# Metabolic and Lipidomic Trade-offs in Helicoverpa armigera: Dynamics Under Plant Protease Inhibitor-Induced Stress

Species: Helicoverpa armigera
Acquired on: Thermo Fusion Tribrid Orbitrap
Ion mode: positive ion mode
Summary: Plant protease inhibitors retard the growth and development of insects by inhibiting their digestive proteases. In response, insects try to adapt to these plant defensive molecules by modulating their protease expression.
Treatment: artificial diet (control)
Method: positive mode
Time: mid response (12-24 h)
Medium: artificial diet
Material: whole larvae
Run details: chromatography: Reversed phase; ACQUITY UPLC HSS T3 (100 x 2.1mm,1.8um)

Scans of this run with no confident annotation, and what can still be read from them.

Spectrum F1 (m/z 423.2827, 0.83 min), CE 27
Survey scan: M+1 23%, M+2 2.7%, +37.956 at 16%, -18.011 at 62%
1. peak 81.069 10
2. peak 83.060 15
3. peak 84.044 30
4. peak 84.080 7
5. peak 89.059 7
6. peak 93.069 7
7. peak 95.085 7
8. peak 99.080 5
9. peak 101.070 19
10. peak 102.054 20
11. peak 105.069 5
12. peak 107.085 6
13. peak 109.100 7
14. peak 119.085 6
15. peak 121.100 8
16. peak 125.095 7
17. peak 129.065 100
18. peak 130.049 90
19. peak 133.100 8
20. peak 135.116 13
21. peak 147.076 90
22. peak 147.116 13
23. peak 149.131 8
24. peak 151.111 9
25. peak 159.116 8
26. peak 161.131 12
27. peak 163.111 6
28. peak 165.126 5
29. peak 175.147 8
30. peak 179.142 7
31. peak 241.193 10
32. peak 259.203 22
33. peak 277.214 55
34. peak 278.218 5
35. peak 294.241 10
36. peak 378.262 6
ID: Low-mass fragments fit 165.126 C11H17O+, 163.111 C11H15O+, 161.131 C12H17+, 159.116 C12H15+, 151.111 C10H15O+, 149.131 C11H17+, 147.116 C11H15+, 147.076 C5H11N2O3+, 135.116 C10H15+, 133.100 C10H13+, 130.049 C5H8NO3+, 129.065 C5H9N2O2+, 125.095 C8H13O+, 121.100 C9H13+, 119.085 C9H11+, 109.100 C8H13+, 107.085 C8H11+, 102.054 C4H8NO2+, 101.070 C4H9N2O+, 95.085 C7H11+, 93.069 C7H9+, 89.059 C4H9O2+, 84.080 C5H10N+, 84.044 C4H6NO+, 83.060 C4H7N2+, 81.069 C6H9+.

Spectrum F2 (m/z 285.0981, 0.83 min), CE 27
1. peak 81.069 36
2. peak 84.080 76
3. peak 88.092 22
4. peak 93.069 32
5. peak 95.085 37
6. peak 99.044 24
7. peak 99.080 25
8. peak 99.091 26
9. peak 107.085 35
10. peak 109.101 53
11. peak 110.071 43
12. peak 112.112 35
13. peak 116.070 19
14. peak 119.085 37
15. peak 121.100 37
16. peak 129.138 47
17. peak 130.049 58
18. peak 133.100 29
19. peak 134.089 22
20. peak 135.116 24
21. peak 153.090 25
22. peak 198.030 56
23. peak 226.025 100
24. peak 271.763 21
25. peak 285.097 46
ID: Low-mass fragments fit 153.090 C9H13O2+, 135.116 C10H15+, 133.100 C10H13+, 130.049 C5H8NO3+, 121.100 C9H13+, 119.085 C9H11+, 116.070 C5H10NO2+, 112.112 C7H14N+, 110.071 C5H8N3+, 109.101 C8H13+, 107.085 C8H11+, 99.091 C5H11N2+, 99.080 C6H11O+, 99.044 C5H7O2+, 95.085 C7H11+, 93.069 C7H9+, 84.080 C5H10N+, 81.069 C6H9+. The spectrum may be mixed.

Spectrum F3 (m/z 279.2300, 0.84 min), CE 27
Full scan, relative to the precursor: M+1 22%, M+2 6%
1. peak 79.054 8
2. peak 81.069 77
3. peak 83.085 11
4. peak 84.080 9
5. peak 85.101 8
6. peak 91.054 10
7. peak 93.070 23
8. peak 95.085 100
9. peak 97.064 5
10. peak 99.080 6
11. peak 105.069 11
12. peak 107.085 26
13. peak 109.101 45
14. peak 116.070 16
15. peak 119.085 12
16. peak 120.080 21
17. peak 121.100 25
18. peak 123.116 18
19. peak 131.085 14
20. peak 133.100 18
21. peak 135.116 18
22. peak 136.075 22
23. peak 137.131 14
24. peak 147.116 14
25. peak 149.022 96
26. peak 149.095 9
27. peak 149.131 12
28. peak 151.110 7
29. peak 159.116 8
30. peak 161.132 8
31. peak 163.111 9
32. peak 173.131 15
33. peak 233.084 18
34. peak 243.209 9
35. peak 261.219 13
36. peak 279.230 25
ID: Low-mass fragments fit 163.111 C11H15O+, 161.132 C12H17+, 149.131 C11H17+, 149.095 C10H13O+, 147.116 C11H15+, 137.131 C10H17+, 135.116 C10H15+, 133.100 C10H13+, 123.116 C9H15+, 121.100 C9H13+, 119.085 C9H11+, 109.101 C8H13+, 107.085 C8H11+, 105.069 C8H9+, 99.080 C6H11O+, 97.064 C6H9O+, 95.085 C7H11+, 93.070 C7H9+, 91.054 C7H7+, 85.101 C6H13+, 83.085 C6H11+, 81.069 C6H9+, 79.054 C6H7+.

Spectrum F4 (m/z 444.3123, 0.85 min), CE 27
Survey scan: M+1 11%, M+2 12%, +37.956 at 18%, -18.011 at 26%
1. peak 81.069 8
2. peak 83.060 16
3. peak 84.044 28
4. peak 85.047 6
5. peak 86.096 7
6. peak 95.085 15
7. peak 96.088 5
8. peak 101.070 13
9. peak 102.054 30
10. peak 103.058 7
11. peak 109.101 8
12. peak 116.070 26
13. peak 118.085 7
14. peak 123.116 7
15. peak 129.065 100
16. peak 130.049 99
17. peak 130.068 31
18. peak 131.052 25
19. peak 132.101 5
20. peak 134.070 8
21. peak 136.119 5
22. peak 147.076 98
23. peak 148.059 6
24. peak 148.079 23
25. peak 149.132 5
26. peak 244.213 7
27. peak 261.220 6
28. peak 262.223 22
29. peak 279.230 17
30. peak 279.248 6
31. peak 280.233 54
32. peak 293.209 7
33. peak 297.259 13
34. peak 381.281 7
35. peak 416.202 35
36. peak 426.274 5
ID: Low-mass fragments fit 149.132 C11H17+, 147.076 C5H11N2O3+, 134.070 C7H8N3+, 130.049 C5H8NO3+, 129.065 C5H9N2O2+, 123.116 C9H15+, 118.085 C5H12NO2+, 116.070 C5H10NO2+, 109.101 C8H13+, 102.054 C4H8NO2+, 101.070 C4H9N2O+, 95.085 C7H11+, 86.096 C5H12N+, 84.044 C4H6NO+, 83.060 C4H7N2+, 81.069 C6H9+.

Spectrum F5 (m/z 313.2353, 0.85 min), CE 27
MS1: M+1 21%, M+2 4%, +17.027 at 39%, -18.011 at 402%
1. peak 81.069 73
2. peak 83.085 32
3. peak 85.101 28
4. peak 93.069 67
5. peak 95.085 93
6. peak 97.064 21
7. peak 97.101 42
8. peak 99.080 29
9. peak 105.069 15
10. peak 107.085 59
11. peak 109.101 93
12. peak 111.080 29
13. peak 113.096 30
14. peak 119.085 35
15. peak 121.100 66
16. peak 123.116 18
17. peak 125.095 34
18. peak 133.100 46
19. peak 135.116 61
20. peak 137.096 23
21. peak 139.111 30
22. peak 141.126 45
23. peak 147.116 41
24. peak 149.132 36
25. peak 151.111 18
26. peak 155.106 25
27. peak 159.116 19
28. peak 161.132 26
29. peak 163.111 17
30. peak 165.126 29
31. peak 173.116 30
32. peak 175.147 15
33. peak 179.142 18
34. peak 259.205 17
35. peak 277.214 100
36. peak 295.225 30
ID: Low-mass fragments fit 173.116 C9H17O3+, 165.126 C11H17O+, 155.106 C9H15O2+, 151.111 C10H15O+, 149.132 C11H17+, 141.126 C9H17O+, 137.096 C9H13O+, 135.116 C10H15+, 125.095 C8H13O+, 123.116 C9H15+, 121.100 C9H13+, 113.096 C7H13O+, 111.080 C7H11O+, 109.101 C8H13+, 107.085 C8H11+, 105.069 C8H9+, 99.080 C6H11O+, 97.101 C7H13+, 97.064 C6H9O+, 95.085 C7H11+, 93.069 C7H9+, 85.101 C6H13+, 83.085 C6H11+, 81.069 C6H9+.

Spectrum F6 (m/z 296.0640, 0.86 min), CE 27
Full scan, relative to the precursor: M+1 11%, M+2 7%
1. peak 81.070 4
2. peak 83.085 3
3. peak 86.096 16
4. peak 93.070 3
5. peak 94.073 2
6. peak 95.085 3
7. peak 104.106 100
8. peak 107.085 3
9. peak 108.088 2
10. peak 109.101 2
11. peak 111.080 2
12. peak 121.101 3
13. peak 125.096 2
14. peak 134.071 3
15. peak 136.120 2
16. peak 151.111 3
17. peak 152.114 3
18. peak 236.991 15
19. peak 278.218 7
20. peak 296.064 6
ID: Low-mass fragments fit 104.106 C5H14NO+, 86.096 C5H12N+. Ranked ion formulas (unconfirmed): C8H15N3O7P+ (score 0.20, explains 65%).

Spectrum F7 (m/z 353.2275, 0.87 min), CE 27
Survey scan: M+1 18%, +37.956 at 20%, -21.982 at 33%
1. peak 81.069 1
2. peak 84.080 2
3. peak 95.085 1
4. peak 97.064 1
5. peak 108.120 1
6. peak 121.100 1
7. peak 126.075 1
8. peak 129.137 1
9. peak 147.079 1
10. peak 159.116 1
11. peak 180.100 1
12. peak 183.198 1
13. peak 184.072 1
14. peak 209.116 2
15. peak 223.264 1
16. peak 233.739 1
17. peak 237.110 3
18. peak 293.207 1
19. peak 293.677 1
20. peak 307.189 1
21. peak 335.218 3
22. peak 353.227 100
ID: Low-mass fragments fit 159.116 C12H15+, 129.137 C7H17N2+, 121.100 C9H13+, 97.064 C6H9O+, 95.085 C7H11+, 84.080 C5H10N+, 81.069 C6H9+.

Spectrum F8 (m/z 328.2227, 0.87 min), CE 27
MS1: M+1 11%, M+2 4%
1. peak 84.080 51 "C5H10N+"
2. peak 86.096 56 "C5H12N+"
3. peak 89.059 98
4. peak 93.069 27 "C7H9+"
5. peak 95.085 35 "C7H11+"
6. peak 97.101 21 "C7H13+"
7. peak 101.107 100 "C5H13N2+"
8. peak 102.901 21
9. peak 107.085 27 "C8H11+"
10. peak 116.070 26 "C5H10NO2+"
11. peak 117.090 82 "C6H13O2+"
12. peak 132.080 31 "C9H10N+"
13. peak 133.085 66
14. peak 133.100 25 "C10H13+"
15. peak 149.095 19 "C10H13O+"
16. peak 165.802 24
17. peak 178.085 25 "C10H12NO2+"
18. peak 234.182 20
19. peak 257.813 22
20. peak 275.199 44
21. peak 300.257 21
22. peak 328.224 47 "C16H30N3O4+ precursor"
ID: Best ion formula, uncertain: C16H30N3O4+. The call may need more than this one scan.

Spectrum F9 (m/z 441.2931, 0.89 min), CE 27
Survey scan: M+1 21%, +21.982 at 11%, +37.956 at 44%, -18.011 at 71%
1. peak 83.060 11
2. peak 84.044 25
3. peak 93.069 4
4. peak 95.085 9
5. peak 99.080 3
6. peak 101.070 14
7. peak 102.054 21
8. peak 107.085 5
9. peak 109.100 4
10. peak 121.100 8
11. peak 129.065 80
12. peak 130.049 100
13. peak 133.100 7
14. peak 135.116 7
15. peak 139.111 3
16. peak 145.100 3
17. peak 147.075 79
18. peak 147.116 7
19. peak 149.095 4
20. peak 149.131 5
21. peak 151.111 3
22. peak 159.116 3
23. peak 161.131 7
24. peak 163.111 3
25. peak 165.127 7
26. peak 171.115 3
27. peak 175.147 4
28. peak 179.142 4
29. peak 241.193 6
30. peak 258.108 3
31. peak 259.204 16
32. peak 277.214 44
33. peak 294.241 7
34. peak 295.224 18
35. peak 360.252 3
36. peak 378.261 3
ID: Low-mass fragments fit 165.127 C11H17O+, 161.131 C12H17+, 147.116 C11H15+, 147.075 C5H11N2O3+, 135.116 C10H15+, 133.100 C10H13+, 130.049 C5H8NO3+, 129.065 C5H9N2O2+, 121.100 C9H13+, 102.054 C4H8NO2+, 101.070 C4H9N2O+, 95.085 C7H11+, 84.044 C4H6NO+, 83.060 C4H7N2+.

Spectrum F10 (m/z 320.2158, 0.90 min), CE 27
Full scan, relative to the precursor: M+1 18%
1. peak 84.080 100 "C5H10N+"
2. peak 86.096 14 "C5H12N+"
3. peak 88.075 8 "C4H10NO+"
4. peak 89.107 6 "C4H13N2+"
5. peak 98.096 15 "C6H12N+"
6. peak 100.075 9 "C5H10NO+"
7. peak 101.059 9 "C5H9O2+"
8. peak 110.096 8 "C7H12N+"
9. peak 112.075 12 "C6H10NO+"
10. peak 113.107 47 "C6H13N2+"
11. peak 115.122 16 "C6H15N2+"
12. peak 125.106 7 "C7H13N2+"
13. peak 127.122 8 "C7H15N2+"
14. peak 131.117 11 "C6H15N2O+"
15. peak 141.138 10 "C8H17N2+"
16. peak 142.085 6 "C7H12NO2+"
17. peak 143.117 24 "C7H15N2O+"
18. peak 172.096 16 "C8H14NO3+"
19. peak 176.091 16 "C7H14NO4+"
20. peak 188.091 5 "C8H14NO4+"
21. peak 190.106 7 "C8H16NO4+"
22. peak 194.101 38 "C7H16NO5+"
23. peak 200.174 6 "C10H22N3O+"
24. peak 206.101 12 "C8H16NO5+"
25. peak 208.117 37 "C8H18NO5+"
26. peak 214.106 8
27. peak 215.138 8 "C10H19N2O3+"
28. peak 216.121 7 "C10H18NO4+"
29. peak 228.231 38
30. peak 232.116 77 "C10H18NO5+"
31. peak 233.148 14 "C10H21N2O4+"
32. peak 234.132 9 "C10H20NO5+"
33. peak 251.158 15 "C10H23N2O5+"
34. peak 284.194 6
35. peak 288.133 11
36. peak 320.217 15 "C14H30N3O5+ precursor"
ID: Best ion formula, uncertain: C14H30N3O5+.

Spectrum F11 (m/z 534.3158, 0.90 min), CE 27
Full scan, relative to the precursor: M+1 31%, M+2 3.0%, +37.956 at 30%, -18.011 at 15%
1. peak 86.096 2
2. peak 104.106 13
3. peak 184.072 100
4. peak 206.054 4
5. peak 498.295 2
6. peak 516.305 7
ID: Ranked ion formulas (unconfirmed): C24H50NNaO8P+ (score 0.66, explains 100%). The first would be C24H50NO8P as [M+Na]+. Assuming C24H50NNaO8P+: fragments: 516.305 C24H48NNaO7P+, 206.054 C5H14NNaO4P+, 104.106 C5H14NO+.

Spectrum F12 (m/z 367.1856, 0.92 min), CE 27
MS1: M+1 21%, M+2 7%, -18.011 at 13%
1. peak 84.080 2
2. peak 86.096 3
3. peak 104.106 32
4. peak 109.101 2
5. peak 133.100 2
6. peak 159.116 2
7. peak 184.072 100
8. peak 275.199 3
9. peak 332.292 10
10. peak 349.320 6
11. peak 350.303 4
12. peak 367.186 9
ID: Low-mass fragments fit 104.106 C5H14NO+. Ranked ion formulas (unconfirmed): C18H27N2O6+ (score 0.44, explains 71%).

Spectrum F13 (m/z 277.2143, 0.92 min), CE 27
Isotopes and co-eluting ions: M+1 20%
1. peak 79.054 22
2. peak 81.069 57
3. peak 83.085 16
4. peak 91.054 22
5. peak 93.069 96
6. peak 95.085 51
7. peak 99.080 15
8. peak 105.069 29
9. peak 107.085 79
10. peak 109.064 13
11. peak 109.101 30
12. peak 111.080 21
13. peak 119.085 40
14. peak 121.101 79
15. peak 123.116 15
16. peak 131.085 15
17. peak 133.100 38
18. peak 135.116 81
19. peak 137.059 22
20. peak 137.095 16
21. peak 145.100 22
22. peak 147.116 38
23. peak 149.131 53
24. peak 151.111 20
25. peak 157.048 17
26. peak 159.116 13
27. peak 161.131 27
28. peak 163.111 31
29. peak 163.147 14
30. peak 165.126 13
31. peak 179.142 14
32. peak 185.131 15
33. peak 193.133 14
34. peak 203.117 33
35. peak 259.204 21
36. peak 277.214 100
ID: Low-mass fragments fit 163.147 C12H19+, 163.111 C11H15O+, 161.131 C12H17+, 159.116 C12H15+, 151.111 C10H15O+, 149.131 C11H17+, 147.116 C11H15+, 145.100 C11H13+, 137.095 C9H13O+, 135.116 C10H15+, 133.100 C10H13+, 131.085 C10H11+, 123.116 C9H15+, 121.101 C9H13+, 119.085 C9H11+, 111.080 C7H11O+, 109.101 C8H13+, 109.064 C7H9O+, 107.085 C8H11+, 105.069 C8H9+, 99.080 C6H11O+, 95.085 C7H11+, 93.069 C7H9+, 91.054 C7H7+, 83.085 C6H11+, 81.069 C6H9+, 79.054 C6H7+.

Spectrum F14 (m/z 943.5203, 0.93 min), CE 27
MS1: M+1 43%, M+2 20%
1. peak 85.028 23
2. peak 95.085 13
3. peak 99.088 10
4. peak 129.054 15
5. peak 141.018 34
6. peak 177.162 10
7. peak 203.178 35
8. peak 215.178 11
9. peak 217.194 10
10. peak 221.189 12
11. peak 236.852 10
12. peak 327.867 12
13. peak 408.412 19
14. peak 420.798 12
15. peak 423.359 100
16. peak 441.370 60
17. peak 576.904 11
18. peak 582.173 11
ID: Low-mass fragments fit 141.018 C6H5O4+, 129.054 C6H9O3+, 95.085 C7H11+, 85.028 C4H5O2+.

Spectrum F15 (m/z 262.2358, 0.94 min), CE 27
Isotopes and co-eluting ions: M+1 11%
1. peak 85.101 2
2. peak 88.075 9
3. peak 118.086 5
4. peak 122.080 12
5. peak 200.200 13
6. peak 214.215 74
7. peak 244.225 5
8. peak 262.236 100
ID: Low-mass fragments fit 122.080 C4H12NO3+, 118.086 C5H12NO2+, 88.075 C4H10NO+.

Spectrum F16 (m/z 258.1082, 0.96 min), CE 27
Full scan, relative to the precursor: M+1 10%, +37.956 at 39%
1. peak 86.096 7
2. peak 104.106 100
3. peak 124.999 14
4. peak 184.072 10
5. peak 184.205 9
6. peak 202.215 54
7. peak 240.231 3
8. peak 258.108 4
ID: Low-mass fragments fit 104.106 C5H14NO+, 86.096 C5H12N+.
